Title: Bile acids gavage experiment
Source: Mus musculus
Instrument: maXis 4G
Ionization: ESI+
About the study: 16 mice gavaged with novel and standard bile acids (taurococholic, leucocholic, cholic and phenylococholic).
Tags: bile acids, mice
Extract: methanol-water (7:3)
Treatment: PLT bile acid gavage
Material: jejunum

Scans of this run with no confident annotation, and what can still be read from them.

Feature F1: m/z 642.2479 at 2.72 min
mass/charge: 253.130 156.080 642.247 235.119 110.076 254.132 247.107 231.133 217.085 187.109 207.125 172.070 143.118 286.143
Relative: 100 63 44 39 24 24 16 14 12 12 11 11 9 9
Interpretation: Ion formula probably C29H36N7O10+. (p = 0.78).
Structure candidates for C29H35N7O10 [M+H]+, most likely first: O=C(O)CC(NC(=O)C1CCC(=O)N1)C(=O)NC(Cc1ccc(O)cc1)C(=O)N1CCCC1C(=O)NC(Cc1cnc[nH]1)C(=O)O (in silico), p=12% | something else, p=88%
Peak assignments: 642.247 precursor | 286.143 C13H16N7O+ | 207.125 C10H15N4O+ | 143.118 C7H15N2O+

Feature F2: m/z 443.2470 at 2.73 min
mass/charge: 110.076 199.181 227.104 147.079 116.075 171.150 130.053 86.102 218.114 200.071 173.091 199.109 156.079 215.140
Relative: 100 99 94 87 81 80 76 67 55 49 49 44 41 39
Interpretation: Small ions: 171.150 C9H19N2O+. No confident formula. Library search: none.

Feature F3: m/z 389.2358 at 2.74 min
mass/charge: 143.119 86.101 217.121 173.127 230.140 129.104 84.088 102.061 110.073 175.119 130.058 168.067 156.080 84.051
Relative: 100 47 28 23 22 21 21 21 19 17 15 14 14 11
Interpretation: Small ions: 143.119 C7H15N2O+. No confident formula. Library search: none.

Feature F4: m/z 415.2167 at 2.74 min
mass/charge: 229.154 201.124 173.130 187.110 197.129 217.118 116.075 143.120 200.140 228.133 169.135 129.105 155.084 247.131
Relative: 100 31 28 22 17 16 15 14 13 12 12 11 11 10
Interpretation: Small ions: 169.135 C9H17N2O+. No confident formula. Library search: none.

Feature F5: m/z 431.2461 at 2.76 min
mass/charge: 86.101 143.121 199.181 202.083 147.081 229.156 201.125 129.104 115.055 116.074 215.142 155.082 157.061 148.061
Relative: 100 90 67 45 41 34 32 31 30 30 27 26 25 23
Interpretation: Small ions: 157.061 C6H9N2O3+, 115.055 C9H7+. No confident formula. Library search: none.

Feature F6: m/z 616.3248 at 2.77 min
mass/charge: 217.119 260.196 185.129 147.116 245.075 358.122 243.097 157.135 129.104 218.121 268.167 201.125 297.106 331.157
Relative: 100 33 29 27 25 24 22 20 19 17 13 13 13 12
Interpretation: Ion formula probably C26H46N7O10+. (p = 0.72).
Structure candidates for C26H45N7O10 [M+H]+, most likely first: CC(C)CC(NC(=O)C(C)N)C(=O)NC(C(=O)NC(CC(N)=O)C(=O)N1CCCC1C(=O)NC(C(=O)O)C(C)O)C(C)O (in silico), p=11% | something else, p=89%
Peak assignments: 358.122 C9H20N5O10+ | 297.106 C8H17N4O8+ | 268.167 C13H22N3O3+ | 201.125 C12H15N3+• | 185.129 C9H17N2O2+ | 147.116 C11H15+

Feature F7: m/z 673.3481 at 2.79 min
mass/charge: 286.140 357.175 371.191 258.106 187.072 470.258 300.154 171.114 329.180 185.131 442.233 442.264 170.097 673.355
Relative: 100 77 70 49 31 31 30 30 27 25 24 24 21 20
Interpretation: Likely formula C28H48N8O11 ([M+H]+, ion C28H49N8O11+). Likely class: Carboxylic acids and derivatives. (p = 0.86).
Peak assignments: 673.355 precursor | 442.233 C19H32N5O7+ | 286.140 C12H20N3O5+ | 258.106 C5H16N5O7+ | 187.072 C7H11N2O4+ | 171.114 C8H15N2O2+ | 170.097 C12H12N+

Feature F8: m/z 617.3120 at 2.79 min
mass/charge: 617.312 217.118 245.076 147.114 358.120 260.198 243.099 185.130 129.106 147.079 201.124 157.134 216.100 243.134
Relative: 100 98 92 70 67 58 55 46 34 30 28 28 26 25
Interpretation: Likely formula C26H44N6O11 ([M+H]+, ion C26H45N6O11+). This scan alone may not settle the call. (p = 0.81).
Peak assignments: 617.312 precursor | 358.120 C9H20N5O10+ | 260.198 C12H26N3O3+ | 217.118 C9H17N2O4+ | 201.124 C9H17N2O3+ | 185.130 C9H17N2O2+ | 157.134 C8H17N2O+ | 147.114 C6H15N2O2+ | 147.079 C8H9N3+•

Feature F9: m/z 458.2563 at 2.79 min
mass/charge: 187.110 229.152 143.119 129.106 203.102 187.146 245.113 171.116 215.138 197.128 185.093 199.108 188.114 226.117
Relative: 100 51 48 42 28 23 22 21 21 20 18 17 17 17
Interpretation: Ion formula probably C23H40NO6S+. The call may need more than this one scan. Some main peaks are unassigned, so the spectrum may be mixed.

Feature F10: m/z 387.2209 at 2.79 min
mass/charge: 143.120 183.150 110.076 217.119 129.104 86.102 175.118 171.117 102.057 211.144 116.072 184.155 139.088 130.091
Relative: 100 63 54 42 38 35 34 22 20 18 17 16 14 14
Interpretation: Small ions: 171.117 C13H15+. No confident formula. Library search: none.

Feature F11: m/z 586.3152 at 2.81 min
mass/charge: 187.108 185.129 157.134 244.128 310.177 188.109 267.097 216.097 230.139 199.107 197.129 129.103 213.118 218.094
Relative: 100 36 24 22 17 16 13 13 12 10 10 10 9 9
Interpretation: Likely formula C25H43N7O9 ([M+H]+, ion C25H44N7O9+). (p = 0.85).
Peak assignments: 244.128 C8H16N6O3+• | 230.139 C11H20NO4+ | 199.107 C7H13N5O2+• | 197.129 C10H17N2O2+ | 187.108 C8H15N2O3+ | 185.129 C9H17N2O2+ | 157.134 C8H17N2O+ | 129.103 C6H13N2O+

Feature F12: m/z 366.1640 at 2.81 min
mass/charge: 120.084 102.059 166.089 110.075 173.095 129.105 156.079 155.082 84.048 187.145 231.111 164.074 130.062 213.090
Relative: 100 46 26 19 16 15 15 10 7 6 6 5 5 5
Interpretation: Composition C17H24N3O6+; not identified further. Some main peaks are unassigned, so the spectrum may be mixed.

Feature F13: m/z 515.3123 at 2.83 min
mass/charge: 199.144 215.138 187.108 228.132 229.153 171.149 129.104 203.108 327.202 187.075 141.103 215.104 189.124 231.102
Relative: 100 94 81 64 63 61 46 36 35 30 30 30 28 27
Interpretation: Likely formula C23H42N6O7 ([M+H]+, ion C23H43N6O7+). This scan alone may not settle the call. (p = 0.84).
Structure candidates for C23H42N6O7 [M+H]+, most likely first: CC(NC(=O)C(NC(=O)CNC(=O)C(C)NC(=O)C(NC(=O)C(N)C(C)C)C(C)C)C(C)C)C(=O)O (in silico), p=14% | something else, p=86%
Peak assignments: 327.202 C15H27N4O4+ | 231.102 C14H15O3+ | 228.132 C8H16N6O2+• | 203.108 C13H15O2+ | 199.144 C10H19N2O2+ | 189.124 C8H17N2O3+ | 187.108 C8H15N2O3+ | 171.149 C9H19N2O+ | 141.103 C7H13N2O+

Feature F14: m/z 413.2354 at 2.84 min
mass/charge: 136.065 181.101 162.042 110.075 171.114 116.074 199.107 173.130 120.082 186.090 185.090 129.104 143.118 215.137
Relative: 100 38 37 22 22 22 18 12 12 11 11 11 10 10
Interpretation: No confident formula. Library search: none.

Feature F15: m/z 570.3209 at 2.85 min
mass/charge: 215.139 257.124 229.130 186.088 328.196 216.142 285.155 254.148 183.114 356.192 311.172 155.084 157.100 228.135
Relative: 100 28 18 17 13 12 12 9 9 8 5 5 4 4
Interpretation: Likely formula C25H43N7O8 ([M+H]+, ion C25H44N7O8+). Likely class: Polypeptides. (p = 0.74).
Peak assignments: 356.192 C15H26N5O5+ | 229.130 C9H17N4O3+ | 228.135 C10H18N3O3+ | 215.139 C10H19N2O3+ | 186.088 C7H12N3O3+ | 183.114 C9H15N2O2+

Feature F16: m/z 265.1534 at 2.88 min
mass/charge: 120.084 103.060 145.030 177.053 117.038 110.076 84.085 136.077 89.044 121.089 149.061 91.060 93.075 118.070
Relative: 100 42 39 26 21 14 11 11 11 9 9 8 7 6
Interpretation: Ion formula probably C14H21N2O3+. Some main peaks are unassigned, so the spectrum may be mixed.

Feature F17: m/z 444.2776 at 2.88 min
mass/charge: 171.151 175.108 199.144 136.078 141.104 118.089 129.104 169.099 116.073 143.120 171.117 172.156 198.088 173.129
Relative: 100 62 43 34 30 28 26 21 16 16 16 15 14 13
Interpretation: Small ions: 171.117 C13H15+. No confident formula. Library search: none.

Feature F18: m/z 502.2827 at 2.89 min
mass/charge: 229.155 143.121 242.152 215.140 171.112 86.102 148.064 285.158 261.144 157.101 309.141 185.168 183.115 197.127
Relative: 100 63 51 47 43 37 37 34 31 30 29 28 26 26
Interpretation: Small ions: 157.101 C12H13+. No confident formula. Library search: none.

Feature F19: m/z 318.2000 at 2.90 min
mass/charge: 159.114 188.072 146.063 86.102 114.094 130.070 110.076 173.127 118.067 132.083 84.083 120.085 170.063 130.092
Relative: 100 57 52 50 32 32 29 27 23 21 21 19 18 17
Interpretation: Ion formula probably C14H28N3O5+. The call may need more than this one scan. Some main peaks are unassigned, so the spectrum may be mixed.

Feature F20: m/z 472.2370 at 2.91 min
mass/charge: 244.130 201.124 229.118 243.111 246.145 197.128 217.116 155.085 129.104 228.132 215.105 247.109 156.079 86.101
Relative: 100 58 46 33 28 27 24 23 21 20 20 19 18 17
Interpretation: Small ions: 155.085 C12H11+. No confident formula. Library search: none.

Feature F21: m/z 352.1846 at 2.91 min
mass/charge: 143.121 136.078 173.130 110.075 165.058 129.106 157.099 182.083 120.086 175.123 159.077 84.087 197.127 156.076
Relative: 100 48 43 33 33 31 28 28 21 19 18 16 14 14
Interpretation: Ion formula probably C17H26N3O5+.

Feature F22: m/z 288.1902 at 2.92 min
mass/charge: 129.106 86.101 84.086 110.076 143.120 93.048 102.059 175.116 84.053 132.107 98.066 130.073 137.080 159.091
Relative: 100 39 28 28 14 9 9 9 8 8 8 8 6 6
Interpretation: Likely formula C13H25N3O4 ([M+H]+, ion C13H26N3O4+). Some main peaks are unassigned, so the spectrum may be mixed.

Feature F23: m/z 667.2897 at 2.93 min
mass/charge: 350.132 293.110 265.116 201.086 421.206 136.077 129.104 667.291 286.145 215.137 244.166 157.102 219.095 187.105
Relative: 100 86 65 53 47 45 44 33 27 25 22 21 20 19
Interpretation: Small ions: 157.102 C12H13+, 136.077 C8H10NO+. Commonly read as 136.077 (tyrosine immonium), though other structures fit. No confident formula. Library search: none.

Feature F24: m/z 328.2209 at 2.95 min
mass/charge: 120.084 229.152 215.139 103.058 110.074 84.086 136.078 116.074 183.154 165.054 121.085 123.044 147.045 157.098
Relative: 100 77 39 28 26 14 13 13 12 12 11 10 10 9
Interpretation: No confident formula. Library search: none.

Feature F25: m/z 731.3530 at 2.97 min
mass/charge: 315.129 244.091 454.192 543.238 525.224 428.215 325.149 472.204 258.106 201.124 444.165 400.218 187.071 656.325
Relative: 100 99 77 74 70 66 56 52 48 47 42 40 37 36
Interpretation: Likely formula C30H50N8O13 ([M+H]+, ion C30H51N8O13+). Likely class: Polypeptides. (p = 0.84).
Peak assignments: 656.325 C28H46N7O11+ | 444.165 C18H26N3O10+ | 201.124 C9H17N2O3+ | 187.071 C7H11N2O4+

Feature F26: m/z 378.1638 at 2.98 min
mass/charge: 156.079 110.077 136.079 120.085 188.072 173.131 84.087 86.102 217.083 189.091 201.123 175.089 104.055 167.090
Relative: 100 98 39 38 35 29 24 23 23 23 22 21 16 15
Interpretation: Ion formula probably C18H24N3O6+.

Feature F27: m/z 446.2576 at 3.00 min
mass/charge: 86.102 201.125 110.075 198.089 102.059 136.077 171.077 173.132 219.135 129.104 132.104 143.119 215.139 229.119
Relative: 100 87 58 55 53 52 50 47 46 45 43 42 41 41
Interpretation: Likely formula C19H35N5O7 ([M+H]+, ion C19H36N5O7+). This scan alone may not settle the call. (p = 0.72).
Peak assignments: 229.119 C10H17N2O4+ | 219.135 C9H19N2O4+ | 215.139 C10H19N2O3+ | 201.125 C9H17N2O3+ | 198.089 C8H12N3O3+ | 173.132 C13H17+ | 171.077 C7H11N2O3+ | 143.119 C7H15N2O+

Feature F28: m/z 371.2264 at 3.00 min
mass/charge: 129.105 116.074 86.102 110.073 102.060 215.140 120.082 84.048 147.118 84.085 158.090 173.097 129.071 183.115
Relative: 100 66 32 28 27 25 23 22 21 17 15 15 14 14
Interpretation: Small ions: 129.071 C10H9+, 120.082 C8H10N+. Commonly read as 120.082 (phenylalanine immonium), though other structures fit. No confident formula. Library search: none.

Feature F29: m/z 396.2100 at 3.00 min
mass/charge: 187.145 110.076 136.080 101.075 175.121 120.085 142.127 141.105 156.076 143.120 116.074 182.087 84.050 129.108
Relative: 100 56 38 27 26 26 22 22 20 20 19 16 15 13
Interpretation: Ion formula probably C19H30N3O6+. Some main peaks are unassigned, so the spectrum may be mixed.
